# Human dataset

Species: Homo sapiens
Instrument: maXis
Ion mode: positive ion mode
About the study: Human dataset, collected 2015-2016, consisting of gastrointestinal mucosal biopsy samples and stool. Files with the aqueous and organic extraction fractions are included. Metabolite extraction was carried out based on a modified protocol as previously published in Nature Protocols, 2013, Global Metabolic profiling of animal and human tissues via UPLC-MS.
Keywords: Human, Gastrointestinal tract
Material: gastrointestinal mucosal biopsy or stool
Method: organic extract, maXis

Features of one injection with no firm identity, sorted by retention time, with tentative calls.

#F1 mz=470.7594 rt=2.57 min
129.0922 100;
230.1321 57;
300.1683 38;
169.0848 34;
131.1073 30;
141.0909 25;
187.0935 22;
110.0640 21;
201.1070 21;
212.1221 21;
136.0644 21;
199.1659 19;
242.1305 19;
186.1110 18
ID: Low-mass fragments fit 141.0909 C8H13O2+.

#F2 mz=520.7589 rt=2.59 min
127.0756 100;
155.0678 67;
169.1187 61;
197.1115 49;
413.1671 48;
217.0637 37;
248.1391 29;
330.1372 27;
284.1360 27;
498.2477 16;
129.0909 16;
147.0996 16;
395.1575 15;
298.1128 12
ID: Low-mass fragments fit 129.0909 C7H13O2+, 127.0756 C7H11O2+.

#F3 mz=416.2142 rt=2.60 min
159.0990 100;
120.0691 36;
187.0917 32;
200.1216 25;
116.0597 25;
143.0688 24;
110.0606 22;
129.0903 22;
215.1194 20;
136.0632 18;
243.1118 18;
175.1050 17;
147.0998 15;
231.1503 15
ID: Low-mass fragments fit 110.0606 C6H8NO+.

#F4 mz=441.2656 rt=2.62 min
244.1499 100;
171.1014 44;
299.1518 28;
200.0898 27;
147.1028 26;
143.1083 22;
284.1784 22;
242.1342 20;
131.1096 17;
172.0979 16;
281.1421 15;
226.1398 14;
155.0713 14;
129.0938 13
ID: Low-mass fragments fit 171.1014 C9H15O3+.

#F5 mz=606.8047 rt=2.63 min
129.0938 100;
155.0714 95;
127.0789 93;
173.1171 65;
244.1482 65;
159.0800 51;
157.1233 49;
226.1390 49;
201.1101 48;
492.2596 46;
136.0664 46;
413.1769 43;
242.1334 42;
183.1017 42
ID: Low-mass fragments fit 173.1171 C9H17O3+.

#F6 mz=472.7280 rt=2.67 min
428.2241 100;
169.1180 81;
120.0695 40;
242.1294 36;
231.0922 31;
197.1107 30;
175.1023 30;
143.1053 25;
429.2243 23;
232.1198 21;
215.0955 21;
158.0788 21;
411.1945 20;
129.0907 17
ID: Low-mass fragments fit 129.0907 C7H13O2+.

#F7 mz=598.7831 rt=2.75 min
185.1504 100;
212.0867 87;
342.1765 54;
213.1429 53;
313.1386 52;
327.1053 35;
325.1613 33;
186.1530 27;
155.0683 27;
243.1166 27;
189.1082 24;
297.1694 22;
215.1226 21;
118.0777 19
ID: No confident match or formula.

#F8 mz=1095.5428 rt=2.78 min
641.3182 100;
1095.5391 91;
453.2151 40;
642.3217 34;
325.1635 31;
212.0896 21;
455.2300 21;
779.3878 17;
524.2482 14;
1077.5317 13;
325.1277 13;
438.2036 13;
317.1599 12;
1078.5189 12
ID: Losses from the precursor: NH3 to 1078.5189, H2O to 1077.5317.

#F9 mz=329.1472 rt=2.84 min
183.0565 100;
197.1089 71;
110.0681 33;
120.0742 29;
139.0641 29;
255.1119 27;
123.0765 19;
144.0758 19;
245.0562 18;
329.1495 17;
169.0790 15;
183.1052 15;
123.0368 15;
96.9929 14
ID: Low-mass fragments fit 144.0758 C5H10N3O2+.

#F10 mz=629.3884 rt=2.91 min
229.1551 100 "C11H21N2O3+";
201.1234 47 "C9H17N2O3+";
173.1287 41 "C8H17N2O2+";
316.1883 27 "C19H26NO3+";
314.2094 14 "C20H28NO2+";
401.2409 10 "C20H35NO7+•";
230.1591 10;
185.0928 10;
202.1270 8;
157.0977 6;
215.1393 5 "C10H19N2O3+";
317.1906 5;
187.1435 5 "C9H19N2O2+";
174.1338 4
ID: Ion C29H53N6O9+, likely [M+H]+ of C29H52N6O9; structure open. Confidence 0.72.

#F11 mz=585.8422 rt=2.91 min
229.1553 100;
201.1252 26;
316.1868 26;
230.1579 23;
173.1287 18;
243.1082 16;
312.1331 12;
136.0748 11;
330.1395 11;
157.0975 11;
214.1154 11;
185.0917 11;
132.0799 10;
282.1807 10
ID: Low-mass fragments fit 132.0799 C9H10N+.

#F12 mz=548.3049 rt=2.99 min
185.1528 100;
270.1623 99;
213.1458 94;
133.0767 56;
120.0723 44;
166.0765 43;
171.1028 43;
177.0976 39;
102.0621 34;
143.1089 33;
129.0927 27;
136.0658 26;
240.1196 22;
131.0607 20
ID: Not annotated.

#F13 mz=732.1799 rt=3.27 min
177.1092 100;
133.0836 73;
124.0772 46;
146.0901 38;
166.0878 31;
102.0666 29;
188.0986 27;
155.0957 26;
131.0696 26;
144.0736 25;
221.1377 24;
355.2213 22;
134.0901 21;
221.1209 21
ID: No confident match or formula.

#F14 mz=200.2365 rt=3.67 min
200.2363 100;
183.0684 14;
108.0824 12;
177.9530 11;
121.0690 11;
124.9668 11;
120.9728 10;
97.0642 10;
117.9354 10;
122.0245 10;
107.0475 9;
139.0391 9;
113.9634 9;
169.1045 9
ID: Ion formula probably C13H30N+.

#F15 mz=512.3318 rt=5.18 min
184.0722 100 "C5H15NO4P+";
512.3316 34 "C24H51NO8P+ precursor";
104.1062 19 "C5H14NO+";
124.9966 16;
185.0780 10;
166.0601 10;
200.8802 9;
184.1096 9 "C6H19NO3P+";
510.3557 8;
413.9228 8;
257.1420 8;
161.0980 8;
205.0429 7;
125.0757 7
ID: Ion formula probably C24H51NO8P+. Class: Glycerophospholipids. Confidence 0.56.
